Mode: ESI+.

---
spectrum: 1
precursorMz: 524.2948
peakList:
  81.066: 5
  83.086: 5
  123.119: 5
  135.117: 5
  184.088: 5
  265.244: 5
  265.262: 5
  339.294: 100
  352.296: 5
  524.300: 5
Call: Composition C24H47NO9P+; not identified further. A better scan would help confirm this. tR 3.8 min.

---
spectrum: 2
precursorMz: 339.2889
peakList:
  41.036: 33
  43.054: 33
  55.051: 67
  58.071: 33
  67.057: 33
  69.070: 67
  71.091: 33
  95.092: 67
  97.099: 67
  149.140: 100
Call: Composition C21H39O3+; not identified further. A better scan would help confirm this. Some main peaks are unassigned, so the spectrum may be mixed. The spectrum may be mixed. tR 3.8 min.

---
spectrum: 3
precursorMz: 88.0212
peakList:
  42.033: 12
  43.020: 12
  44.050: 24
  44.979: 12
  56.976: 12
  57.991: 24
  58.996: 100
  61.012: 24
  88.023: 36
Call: Composition C3H6NS+; not identified further. Possibly formed in the source. tR 3.8 min.

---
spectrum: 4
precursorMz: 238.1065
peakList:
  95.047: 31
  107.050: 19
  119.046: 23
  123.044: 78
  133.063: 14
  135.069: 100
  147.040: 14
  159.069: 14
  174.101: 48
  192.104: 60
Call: Composition C12H16NO4+; not identified further. Some main peaks are unassigned, so the spectrum may be mixed. tR 3.9 min.

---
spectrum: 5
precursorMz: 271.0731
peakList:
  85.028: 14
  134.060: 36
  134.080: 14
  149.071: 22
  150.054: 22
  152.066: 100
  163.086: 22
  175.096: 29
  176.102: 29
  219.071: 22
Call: Unknown. tR 3.9 min.

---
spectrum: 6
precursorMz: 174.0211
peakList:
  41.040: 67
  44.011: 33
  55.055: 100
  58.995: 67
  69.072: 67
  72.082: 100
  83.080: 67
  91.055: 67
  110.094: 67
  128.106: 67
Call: Tentative composition C6H8NO3S+. Another ion of the same compound would help confirm this. Some main peaks are unassigned, so the spectrum may be mixed. tR 3.9 min.

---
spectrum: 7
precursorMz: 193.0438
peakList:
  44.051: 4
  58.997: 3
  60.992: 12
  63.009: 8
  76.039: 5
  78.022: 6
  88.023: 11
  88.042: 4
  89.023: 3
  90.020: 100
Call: Tentative formulas, best first: C5H9N2O6+ 0.27; C9H9N2OS+ 0.09. tR 3.9 min.

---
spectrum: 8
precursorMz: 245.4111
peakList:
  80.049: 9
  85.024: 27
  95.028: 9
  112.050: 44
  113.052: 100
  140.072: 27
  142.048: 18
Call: No confident match or formula. tR 3.9 min.

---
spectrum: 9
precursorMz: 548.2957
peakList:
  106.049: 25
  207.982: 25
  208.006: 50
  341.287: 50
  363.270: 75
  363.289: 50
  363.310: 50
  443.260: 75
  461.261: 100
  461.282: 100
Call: Tentative composition C24H48NNaO9P+. Likely class: Glycerophospholipids. A better scan would help confirm this. tR 3.9 min.

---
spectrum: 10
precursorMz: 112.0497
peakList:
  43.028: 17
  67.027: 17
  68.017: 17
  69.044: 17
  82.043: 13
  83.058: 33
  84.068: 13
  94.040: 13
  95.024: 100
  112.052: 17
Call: Precursor loses NH3 to 95.024, H2O to 94.040, HNCO to 69.044. [M+H]+ of C4H5N3O; best candidate, uncertain: Cytosine, N=c1ccnc(O)[nH]1. A better scan would help confirm this. tR 3.9 min.
Possible structures for C4H5N3O [M+H]+ (probability): Cytosine, N=c1ccnc(O)[nH]1 0.54; something else 0.46

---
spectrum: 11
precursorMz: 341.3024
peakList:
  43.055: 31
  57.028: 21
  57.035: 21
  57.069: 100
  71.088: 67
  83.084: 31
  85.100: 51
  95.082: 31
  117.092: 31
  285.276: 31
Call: Composition C21H41O3+; not identified further. A better scan would help confirm this. tR 3.9 min.

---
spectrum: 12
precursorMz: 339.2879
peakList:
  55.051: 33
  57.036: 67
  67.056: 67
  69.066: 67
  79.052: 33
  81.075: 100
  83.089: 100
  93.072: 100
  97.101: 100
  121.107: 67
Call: Ion C21H39O3+, likely [M+H]+ of C21H38O3; structure open. Some main peaks are unassigned, so the spectrum may be mixed. tR 3.9 min.

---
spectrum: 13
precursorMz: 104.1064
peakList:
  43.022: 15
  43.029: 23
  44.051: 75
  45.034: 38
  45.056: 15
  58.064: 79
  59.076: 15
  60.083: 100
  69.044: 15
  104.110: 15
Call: Precursor loses C2H6O to 58.064, C3H9N to 45.034. Tentative composition C5H14NO+. Possibly formed in the source. Some main peaks are unassigned, so the spectrum may be mixed. tR 3.9 min.

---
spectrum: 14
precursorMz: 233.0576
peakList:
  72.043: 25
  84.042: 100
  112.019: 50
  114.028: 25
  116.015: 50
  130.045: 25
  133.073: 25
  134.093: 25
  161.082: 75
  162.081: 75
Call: Composition C8H13N2O4S+; not identified further. A better scan would help confirm this. The spectrum may be mixed. tR 4.0 min.

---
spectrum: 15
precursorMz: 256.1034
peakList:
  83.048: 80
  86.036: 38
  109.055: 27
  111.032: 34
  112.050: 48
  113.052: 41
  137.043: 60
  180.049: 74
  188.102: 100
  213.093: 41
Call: No confident match or formula. tR 4.0 min.

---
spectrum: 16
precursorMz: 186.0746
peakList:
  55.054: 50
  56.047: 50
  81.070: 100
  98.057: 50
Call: Composition C8H12NO4+; not identified further. A better scan would help confirm this. tR 4.0 min.
Possible structures (probability): N-acetylglucosamine, CC(=O)NC1C(O)OC(CO)C(O)C1O as [M+H-2H2O]+ 0.22; CC(=O)NC1C2OCC(O2)C(O)C1O as [M+H-H2O]+ 0.14; N-Acetyl-D-Mannosamine, CC(=O)NC(C=O)C(O)C(O)C(O)CO as [M+H-2H2O]+ 0.10; CC(=O)NC1=CC(O)C(CO)OC1O as [M+H-H2O]+ 0.03; something else 0.51

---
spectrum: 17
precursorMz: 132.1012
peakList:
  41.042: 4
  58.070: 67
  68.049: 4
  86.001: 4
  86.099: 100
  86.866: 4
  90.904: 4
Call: Tentative composition C6H14NO2+. A better scan would help confirm this. tR 4.0 min.

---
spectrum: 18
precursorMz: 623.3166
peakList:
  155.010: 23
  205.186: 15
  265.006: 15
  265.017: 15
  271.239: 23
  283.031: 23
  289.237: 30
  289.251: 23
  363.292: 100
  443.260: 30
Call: Tentatively the lipid LPI 18:0 (C27H53O12P, [M+Na]+). A better scan would help confirm this. tR 4.0 min.

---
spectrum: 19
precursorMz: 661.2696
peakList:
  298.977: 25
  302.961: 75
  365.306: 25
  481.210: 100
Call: Precursor loses C6H12O6 to 481.210. Tentative composition C27H52KNaO12P+. Another ion of the same compound would help confirm this. tR 4.0 min.

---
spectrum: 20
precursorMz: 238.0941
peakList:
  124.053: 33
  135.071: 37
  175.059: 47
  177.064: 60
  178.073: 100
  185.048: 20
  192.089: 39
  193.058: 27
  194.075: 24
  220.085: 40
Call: Precursor loses H2O to 220.085, CH2O2 to 192.089, C2H4O2 to 178.073. tR 4.0 min.

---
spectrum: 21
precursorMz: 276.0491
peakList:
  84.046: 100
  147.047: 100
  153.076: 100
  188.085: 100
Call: Tentative composition C9H11KN5O3+. Another ion of the same compound would help confirm this. tR 4.0 min.

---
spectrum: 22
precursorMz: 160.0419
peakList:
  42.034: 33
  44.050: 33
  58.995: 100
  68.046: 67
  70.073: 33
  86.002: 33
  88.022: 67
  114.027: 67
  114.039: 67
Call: Tentative composition C6H10NO2S+. tR 4.0 min.

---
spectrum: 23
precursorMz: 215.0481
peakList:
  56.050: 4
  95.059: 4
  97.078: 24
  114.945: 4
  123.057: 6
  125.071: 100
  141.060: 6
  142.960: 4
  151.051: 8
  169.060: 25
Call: Tentative composition C8H11N2O3S+. tR 4.0 min.

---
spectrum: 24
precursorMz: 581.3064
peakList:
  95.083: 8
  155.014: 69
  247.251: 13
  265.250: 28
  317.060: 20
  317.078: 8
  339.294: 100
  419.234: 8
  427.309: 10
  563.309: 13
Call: Composition C27H50O11P+; not identified further. A better scan would help confirm this. tR 4.0 min.

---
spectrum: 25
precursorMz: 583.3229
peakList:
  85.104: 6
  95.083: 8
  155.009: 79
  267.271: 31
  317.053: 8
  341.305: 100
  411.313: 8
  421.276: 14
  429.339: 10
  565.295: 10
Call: Tentative composition C27H52O11P+. Another ion of the same compound would help confirm this. tR 4.0 min.

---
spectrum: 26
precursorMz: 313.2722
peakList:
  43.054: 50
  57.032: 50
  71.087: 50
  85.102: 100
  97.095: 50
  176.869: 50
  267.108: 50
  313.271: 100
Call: Tentative composition C19H37O3+. tR 4.1 min.

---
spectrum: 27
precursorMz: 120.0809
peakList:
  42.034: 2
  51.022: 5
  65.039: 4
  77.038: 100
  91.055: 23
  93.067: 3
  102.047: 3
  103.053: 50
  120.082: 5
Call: Composition C8H10N+; not identified further. A better scan would help confirm this. tR 4.1 min.

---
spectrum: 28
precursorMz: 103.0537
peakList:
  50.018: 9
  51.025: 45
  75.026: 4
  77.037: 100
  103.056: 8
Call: Composition C8H7+; not identified further. A better scan would help confirm this. Some main peaks are unassigned, so the spectrum may be mixed. tR 4.1 min.

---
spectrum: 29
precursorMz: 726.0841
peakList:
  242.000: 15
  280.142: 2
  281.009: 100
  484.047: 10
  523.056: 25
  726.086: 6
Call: Tentative formulas, best first: C32H25NO17P+ 0.29. tR 4.2 min.

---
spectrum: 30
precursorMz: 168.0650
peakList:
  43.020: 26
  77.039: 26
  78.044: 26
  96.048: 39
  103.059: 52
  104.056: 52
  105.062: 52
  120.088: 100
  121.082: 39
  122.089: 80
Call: Composition C8H10NO3+; not identified further. A better scan would help confirm this. Some main peaks are unassigned, so the spectrum may be mixed. tR 4.2 min.

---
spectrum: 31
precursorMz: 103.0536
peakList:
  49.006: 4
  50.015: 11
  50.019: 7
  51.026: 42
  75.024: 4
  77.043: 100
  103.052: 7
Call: Composition C8H7+; not identified further. Another ion of the same compound would help confirm this. Some main peaks are unassigned, so the spectrum may be mixed. tR 4.2 min.

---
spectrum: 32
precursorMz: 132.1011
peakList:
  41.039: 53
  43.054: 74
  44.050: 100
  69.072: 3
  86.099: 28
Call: Precursor loses C3H9NO2 to 41.039. [M+H]+ of C6H13NO2; a weak lead is Leucine, CC(C)CC(N)C(=O)O or something close to it. Likely class: Carboxylic acids and derivatives. tR 4.2 min.
Possible structures for C6H13NO2 [M+H]+ (probability): Leucine, CC(C)CC(N)C(=O)O 0.63; Isoleucine, CCC(C)C(N)C(=O)O 0.13; something else 0.24

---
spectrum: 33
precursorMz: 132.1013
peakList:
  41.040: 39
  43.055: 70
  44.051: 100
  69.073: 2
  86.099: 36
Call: Composition C6H14NO2+; not identified further. A better scan would help confirm this. tR 4.2 min.

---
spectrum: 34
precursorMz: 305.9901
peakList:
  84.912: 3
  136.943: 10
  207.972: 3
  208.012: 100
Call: Precursor loses H3PO4 to 208.012. Ion C7H11NNaO7P2+, likely [M+Na]+ of C7H11NO7P2; structure open. tR 4.2 min.
Possible structures for C7H11NO7P2 [M+Na]+ (probability): Risedronate, O=P(O)(O)C(O)(Cc1cccnc1)P(=O)(O)O 0.32; (1-phosphonooxy-2-pyridin-3-ylethyl)phosphonic acid, O=P(O)(O)OC(Cc1cccnc1)P(=O)(O)O 0.13; O=P(O)(O)OC(Cc1ccccn1)P(=O)(O)O (in silico) 0.04; something else 0.51

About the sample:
Sample origin: Homo sapiens
Mass spectrometer: ABI Sciex 6600 TripleTOF
Sample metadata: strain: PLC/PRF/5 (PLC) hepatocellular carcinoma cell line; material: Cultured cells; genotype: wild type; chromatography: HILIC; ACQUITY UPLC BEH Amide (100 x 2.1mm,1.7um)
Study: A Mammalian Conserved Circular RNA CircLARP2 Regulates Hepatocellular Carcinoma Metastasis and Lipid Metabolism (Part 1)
